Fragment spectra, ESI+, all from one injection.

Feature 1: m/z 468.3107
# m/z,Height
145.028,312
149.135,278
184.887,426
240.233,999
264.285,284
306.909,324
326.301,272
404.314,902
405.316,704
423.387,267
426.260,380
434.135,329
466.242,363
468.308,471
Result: Tentative composition C29H42NO4+. Some main peaks are unassigned, so the spectrum may be mixed. Elutes at 6.9 min.

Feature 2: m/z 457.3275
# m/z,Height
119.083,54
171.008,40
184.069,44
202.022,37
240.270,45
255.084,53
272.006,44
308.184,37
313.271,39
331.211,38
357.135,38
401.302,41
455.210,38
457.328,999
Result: Tentative composition C27H46NaO4+. Another ion of the same compound would help confirm this. Elutes at 6.9 min.

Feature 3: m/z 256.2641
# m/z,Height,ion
85.063,21,
88.074,144,
95.084,35,
100.075,29,C5H10NO+
102.091,180,C5H12NO+
114.090,25,C6H12NO+
115.093,35,
116.108,71,C6H14NO+
116.972,31,
131.128,32,
135.117,26,C10H15+
158.154,21,C9H20NO+ (C7H14 lost)
158.984,19,
256.264,999,C16H34NO+ precursor
Result: Ion C16H34NO+, likely [M+H]+ of C16H33NO; structure open. (p = 0.78). Elutes at 6.9 min.

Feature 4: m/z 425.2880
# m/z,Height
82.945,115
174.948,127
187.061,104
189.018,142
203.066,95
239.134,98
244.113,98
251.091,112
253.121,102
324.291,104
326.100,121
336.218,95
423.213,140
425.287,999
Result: Tentative composition C22H42NaO6+. This scan alone may not settle the call. Elutes at 7.0 min.

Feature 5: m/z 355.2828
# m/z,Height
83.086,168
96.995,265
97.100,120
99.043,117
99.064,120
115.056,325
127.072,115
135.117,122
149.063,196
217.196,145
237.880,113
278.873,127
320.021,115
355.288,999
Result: Fragments with one fitting formula: 135.117 C10H15+, 83.086 C6H11+. Elutes at 6.9 min.

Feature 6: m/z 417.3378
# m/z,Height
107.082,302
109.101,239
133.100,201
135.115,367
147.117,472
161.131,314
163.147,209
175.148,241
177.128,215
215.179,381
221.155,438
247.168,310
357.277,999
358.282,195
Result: The ion is C27H45O3+. Elutes at 6.9 min.

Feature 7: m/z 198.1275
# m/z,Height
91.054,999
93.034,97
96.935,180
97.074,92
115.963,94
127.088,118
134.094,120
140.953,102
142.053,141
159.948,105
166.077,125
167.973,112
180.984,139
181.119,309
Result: The ion is C14H16N+. Some main peaks are unassigned, so the spectrum may be mixed. Elutes at 6.9 min.

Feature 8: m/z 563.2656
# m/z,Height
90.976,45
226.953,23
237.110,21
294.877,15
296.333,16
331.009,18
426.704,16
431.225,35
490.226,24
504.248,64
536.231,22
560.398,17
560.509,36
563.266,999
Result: Mass differences fit C5H8O4 to 431.225. Elutes at 7.0 min.

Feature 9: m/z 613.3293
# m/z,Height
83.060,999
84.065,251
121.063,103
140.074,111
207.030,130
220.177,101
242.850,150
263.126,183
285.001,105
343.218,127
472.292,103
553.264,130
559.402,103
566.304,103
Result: Tentative composition C34H37N12+. This scan alone may not settle the call. Some main peaks are unassigned, so the spectrum may be mixed. Elutes at 6.9 min.

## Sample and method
Source given for the study: multiple bacteria species
MS platform: maXis
Preparation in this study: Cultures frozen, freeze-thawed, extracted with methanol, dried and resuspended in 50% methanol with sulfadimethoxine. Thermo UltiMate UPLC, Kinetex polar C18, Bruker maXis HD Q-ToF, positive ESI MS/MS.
Material: bacterial culture
Method: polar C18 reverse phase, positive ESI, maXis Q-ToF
Time: 72 h anaerobic incubation
Strain: Bifidobacterium sp. MSTE12
Extract: methanol
Medium: fecal culture medium with bile salts
Study: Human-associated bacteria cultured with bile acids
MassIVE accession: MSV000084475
